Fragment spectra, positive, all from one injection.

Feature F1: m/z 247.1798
59.051 [40] 79.908 [48] 124.086 [78] 148.112 [88](C10H14N+) 162.127 [79](C11H16N+) 188.143 [113](C13H18N+) 193.816 [50] 229.053 [50]
247.180 [999](precursor)
Annotation: The ion is C15H23N2O+. This scan alone may not settle the call. Estimated probability 0.96. tR 552 s.

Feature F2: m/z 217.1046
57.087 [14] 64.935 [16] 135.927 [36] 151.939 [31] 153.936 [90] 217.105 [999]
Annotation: Reads as inorganic or metal-containing ion. This scan alone may not settle the call. Estimated probability 0.78. tR 554 s.

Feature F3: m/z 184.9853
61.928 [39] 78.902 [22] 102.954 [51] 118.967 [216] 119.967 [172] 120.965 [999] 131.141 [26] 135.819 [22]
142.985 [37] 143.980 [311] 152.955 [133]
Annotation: Reads as inorganic or metal-containing ion. Estimated probability 0.80. tR 558 s.

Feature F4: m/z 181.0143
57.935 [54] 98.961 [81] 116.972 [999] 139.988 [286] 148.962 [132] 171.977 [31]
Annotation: Reads as inorganic or metal-containing ion. Estimated probability 0.80. tR 559 s.

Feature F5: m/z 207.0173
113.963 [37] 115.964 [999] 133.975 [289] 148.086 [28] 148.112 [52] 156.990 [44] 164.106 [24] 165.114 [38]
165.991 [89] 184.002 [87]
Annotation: Reads as inorganic or metal-containing ion. Estimated probability 0.80. tR 560 s.

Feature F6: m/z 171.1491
55.055 [48](C4H7+) 57.070 [32] 72.045 [658](C3H6NO+) 72.937 [413] 83.086 [223](C6H11+) 88.932 [42] 89.071 [825](C3H9N2O+) 90.948 [152]
93.057 [79] 99.948 [58] 106.943 [65] 116.972 [345] 128.951 [34] 129.959 [76] 139.988 [50] 147.969 [216]
148.977 [75] 171.149 [999](precursor)
Annotation: Tentatively 3-Cyclohexyl-1,1-dimethylurea, CN(C)C(=O)NC1CCCCC1 (C9H18N2O, [M+H]+). Estimated probability 0.58. tR 563 s.
Possible structures for C9H18N2O [M+H]+ (probability): 0.58 3-Cyclohexyl-1,1-dimethylurea, CN(C)C(=O)NC1CCCCC1; 0.42 none of these

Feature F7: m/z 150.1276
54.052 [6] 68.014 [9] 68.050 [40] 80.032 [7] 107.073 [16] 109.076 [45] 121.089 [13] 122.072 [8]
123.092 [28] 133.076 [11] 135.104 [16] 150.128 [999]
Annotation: The ion is C10H16N+. tR 565 s.

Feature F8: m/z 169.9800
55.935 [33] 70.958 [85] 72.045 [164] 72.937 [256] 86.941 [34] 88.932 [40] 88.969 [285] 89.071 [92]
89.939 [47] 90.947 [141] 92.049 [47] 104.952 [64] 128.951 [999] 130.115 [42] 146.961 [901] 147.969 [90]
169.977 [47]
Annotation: Reads as inorganic or metal-containing ion. Estimated probability 0.80. tR 567 s.

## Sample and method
Source: Rattus
Mass spectrometer: Q Exactive
Preparation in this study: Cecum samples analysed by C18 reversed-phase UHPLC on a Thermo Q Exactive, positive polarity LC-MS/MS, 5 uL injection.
Material: cecum
Method: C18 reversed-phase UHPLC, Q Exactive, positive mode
Study: SEED - Rat Cecum
Tags: SEED, CMI, rat, cecum
